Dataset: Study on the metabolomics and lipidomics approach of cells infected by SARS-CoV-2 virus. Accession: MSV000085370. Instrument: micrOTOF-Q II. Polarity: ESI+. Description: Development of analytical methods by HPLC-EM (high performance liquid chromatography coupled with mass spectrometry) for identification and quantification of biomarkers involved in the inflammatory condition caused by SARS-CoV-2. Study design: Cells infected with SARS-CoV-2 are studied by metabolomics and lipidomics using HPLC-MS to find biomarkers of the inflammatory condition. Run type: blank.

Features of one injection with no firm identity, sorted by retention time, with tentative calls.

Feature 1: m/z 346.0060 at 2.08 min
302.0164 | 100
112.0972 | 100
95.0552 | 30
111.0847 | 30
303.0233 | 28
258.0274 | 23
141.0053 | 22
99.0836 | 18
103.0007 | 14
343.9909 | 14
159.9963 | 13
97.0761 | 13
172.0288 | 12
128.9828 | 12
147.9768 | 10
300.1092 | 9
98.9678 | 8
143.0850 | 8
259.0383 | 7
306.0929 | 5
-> Losses from the precursor: CO2 to 302.0164. Fragments with one fitting formula: 143.0850 C11H11+, 97.0761 C5H9N2+.

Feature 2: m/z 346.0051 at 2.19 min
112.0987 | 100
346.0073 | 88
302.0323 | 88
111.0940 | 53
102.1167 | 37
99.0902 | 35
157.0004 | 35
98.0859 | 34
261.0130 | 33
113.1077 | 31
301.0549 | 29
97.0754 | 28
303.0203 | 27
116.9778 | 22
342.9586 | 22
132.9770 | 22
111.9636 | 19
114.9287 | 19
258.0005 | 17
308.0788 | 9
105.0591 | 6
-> Fragments with one fitting formula: 99.0902 C5H11N2+, 97.0754 C5H9N2+.

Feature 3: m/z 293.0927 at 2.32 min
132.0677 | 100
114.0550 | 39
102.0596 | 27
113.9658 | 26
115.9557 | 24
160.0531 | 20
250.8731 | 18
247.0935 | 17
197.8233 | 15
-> Fragments with one fitting formula: 114.0550 C5H8NO2+. Ranked ion formulas (unconfirmed): C14H17N2O3S+ (44% of fragment height).

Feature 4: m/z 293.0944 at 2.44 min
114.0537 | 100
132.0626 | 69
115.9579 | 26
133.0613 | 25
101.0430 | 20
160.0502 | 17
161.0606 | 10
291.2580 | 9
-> Tentative composition C10H17N2O8+. This scan alone may not settle the call.

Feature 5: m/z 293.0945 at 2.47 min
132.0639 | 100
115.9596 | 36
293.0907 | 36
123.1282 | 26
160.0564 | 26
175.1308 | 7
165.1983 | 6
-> Tentatively EDTA, O=C(O)CN(CCN(CC(=O)O)CC(=O)O)CC(=O)O (C10H16N2O8, [M+H]+). Likely class: Carboxylic acids and derivatives.
Candidates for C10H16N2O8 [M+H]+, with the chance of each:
- EDTA, O=C(O)CN(CCN(CC(=O)O)CC(=O)O)CC(=O)O 0.69
- not listed 0.31

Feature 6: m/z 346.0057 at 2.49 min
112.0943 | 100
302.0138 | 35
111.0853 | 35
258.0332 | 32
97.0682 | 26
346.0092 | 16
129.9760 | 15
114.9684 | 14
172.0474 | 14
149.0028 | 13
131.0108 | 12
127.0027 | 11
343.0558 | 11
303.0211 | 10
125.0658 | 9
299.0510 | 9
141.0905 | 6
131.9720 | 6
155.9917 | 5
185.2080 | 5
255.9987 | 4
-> Fragments with one fitting formula: 141.0905 C8H13O2+, 127.0027 C5H3O4+.

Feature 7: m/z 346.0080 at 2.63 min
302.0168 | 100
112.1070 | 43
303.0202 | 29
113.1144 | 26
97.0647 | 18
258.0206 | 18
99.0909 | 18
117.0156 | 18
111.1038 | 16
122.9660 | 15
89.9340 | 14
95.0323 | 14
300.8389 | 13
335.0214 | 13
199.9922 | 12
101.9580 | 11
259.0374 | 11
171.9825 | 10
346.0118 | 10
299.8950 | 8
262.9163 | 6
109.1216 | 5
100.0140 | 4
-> Fragments with one fitting formula: 99.0909 C5H11N2+, 97.0647 C6H9O+.

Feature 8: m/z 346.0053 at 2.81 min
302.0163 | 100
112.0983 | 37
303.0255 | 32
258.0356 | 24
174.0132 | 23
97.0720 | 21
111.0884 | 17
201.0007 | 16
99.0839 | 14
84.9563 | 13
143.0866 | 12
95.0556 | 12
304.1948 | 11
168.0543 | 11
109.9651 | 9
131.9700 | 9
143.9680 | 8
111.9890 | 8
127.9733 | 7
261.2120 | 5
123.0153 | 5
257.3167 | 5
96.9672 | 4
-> Losses from the precursor: CO2 to 302.0163.

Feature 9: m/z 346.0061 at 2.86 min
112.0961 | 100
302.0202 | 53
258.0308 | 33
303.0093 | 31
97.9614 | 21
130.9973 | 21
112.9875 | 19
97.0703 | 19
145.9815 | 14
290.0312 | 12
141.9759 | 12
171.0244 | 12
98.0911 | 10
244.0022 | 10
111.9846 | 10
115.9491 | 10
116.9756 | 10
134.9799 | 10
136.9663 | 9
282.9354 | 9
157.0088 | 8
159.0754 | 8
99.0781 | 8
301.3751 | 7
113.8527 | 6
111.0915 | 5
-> Fragments with one fitting formula: 111.0915 C6H11N2+.

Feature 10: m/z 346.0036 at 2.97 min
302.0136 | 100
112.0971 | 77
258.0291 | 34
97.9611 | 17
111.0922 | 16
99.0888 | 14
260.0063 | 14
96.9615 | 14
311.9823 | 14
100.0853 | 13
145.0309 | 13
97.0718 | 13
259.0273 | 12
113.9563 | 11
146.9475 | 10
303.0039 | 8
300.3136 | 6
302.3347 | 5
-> Losses from the precursor: CO2 to 302.0136. Fragments with one fitting formula: 100.0853 C4H10N3+.

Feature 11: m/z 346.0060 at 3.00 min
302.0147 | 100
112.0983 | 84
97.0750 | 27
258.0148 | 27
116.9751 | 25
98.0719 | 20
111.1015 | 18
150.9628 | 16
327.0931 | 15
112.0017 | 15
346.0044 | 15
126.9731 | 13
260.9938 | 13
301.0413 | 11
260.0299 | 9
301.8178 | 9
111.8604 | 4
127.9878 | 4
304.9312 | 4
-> Fragments with one fitting formula: 112.0017 C4H2NO3+, 97.0750 C5H9N2+.

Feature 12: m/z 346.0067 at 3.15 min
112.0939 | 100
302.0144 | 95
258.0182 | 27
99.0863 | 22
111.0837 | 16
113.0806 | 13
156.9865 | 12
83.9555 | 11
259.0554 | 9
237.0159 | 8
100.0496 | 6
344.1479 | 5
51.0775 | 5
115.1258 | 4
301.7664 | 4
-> Fragments with one fitting formula: 113.0806 C4H9N4+, 100.0496 C3H6N3O+.

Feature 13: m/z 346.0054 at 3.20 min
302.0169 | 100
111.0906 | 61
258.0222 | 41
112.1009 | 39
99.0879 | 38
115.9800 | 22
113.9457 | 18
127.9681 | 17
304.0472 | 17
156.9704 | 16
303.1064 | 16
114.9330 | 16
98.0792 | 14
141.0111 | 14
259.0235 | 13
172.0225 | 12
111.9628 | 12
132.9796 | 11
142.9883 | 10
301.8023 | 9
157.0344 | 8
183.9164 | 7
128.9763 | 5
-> Losses from the precursor: CO2 to 302.0169. Fragments with one fitting formula: 111.0906 C6H11N2+.

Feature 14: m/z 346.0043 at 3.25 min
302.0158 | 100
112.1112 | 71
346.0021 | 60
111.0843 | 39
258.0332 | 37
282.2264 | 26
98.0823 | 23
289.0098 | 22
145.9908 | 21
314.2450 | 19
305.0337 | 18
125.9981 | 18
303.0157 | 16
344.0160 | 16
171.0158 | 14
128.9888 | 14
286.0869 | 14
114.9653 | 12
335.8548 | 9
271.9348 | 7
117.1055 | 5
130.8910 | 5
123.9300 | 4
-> Losses from the precursor: CO2 to 302.0158. Fragments with one fitting formula: 112.1112 C7H14N+.

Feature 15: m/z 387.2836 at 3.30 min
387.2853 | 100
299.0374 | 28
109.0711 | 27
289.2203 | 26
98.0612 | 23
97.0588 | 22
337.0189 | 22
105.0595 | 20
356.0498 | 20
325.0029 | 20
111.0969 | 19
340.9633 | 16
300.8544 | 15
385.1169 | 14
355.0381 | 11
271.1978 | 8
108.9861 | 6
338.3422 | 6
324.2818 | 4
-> Tentative composition C25H39O3+. This scan alone may not settle the call. Some main peaks are unassigned, so the spectrum may be mixed.

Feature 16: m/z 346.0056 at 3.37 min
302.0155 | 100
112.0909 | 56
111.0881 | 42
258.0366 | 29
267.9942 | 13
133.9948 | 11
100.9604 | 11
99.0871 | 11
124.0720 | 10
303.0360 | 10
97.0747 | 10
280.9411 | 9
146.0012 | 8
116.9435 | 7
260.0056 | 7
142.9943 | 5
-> Losses from the precursor: CO2 to 302.0155. Fragments with one fitting formula: 97.0747 C5H9N2+.

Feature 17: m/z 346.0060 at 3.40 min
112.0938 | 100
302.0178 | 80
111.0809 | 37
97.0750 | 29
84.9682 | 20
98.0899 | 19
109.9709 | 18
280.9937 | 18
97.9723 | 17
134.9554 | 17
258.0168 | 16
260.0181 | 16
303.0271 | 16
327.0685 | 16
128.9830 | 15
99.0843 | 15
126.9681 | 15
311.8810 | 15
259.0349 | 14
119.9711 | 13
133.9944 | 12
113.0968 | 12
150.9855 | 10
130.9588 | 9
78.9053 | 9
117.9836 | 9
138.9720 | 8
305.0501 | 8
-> Losses from the precursor: CO2 to 302.0178. Fragments with one fitting formula: 97.0750 C5H9N2+.

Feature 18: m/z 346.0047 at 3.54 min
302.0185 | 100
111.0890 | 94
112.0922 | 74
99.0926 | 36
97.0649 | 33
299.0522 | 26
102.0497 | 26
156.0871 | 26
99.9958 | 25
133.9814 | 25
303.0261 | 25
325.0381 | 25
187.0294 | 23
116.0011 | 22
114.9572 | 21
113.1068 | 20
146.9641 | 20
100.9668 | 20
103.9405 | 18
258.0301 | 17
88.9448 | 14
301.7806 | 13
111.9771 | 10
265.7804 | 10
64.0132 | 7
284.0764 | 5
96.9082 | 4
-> Fragments with one fitting formula: 113.1068 C6H13N2+, 97.0649 C6H9O+.

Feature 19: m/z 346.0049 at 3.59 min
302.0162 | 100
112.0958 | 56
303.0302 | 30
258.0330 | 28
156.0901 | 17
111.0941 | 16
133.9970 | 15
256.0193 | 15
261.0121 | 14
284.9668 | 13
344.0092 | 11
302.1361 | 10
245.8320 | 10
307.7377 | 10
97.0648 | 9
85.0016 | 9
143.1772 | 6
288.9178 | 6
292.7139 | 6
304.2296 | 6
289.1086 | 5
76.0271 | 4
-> Losses from the precursor: CO2 to 302.0162. Fragments with one fitting formula: 97.0648 C6H9O+.
